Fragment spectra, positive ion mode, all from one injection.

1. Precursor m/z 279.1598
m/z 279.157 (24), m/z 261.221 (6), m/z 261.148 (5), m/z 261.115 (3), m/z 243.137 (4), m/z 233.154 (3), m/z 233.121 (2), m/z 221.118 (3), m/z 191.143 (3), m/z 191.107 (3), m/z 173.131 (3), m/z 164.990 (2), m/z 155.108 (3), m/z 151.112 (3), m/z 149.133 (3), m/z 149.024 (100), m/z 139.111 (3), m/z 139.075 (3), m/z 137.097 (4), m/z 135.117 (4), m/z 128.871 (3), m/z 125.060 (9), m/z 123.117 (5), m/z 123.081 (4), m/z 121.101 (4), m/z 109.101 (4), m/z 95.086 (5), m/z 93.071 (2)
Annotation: C16H23O4+; most likely C16H22O4 as [M+H]+. No structure assigned. Eluted at 8.3 min.
Ranked candidates for C16H22O4 [M+H]+: Dibutyl phthalate, CCCCOC(=O)c1ccccc1C(=O)OCCCC (16%); none of these (84%)
Peak assignments: 95.086 C7H11+; 123.117 C9H15+; 125.060 C7H9O2+; 137.097 C9H13O+; 149.024 C8H5O3+; 261.148 C16H21O3+ (H2O lost); 279.157 precursor

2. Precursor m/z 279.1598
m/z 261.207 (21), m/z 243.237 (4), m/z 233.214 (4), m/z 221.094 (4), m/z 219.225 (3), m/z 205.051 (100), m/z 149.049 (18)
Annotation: The ion is C16H23O4+. This scan alone may not settle the call. Much of the strong signal is not assigned to this ion. Eluted at 8.3 min.

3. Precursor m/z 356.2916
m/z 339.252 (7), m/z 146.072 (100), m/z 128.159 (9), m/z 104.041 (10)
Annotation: C19H38N3O3+; most likely C19H37N3O3 as [M+H]+. No structure assigned. This scan alone may not settle the call. Eluted at 8.2 min.
Ranked candidates for C19H37N3O3 [M+H]+: CCCCCCCCCCCCCC(=O)NC(=N)N(C)CC(=O)OC (in silico) (13%); none of these (87%)
Peak assignments: 146.072 C8H8N3+

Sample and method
Organism or sample type: Homo sapiens
Instrument: LTQ Velos ETD
Study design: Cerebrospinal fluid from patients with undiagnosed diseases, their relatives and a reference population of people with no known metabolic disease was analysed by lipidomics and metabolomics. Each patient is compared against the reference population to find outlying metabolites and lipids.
Material: cerebrospinal fluid
Clinical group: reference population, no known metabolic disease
Method: LC-MS/MS lipidomics, positive mode
Dataset: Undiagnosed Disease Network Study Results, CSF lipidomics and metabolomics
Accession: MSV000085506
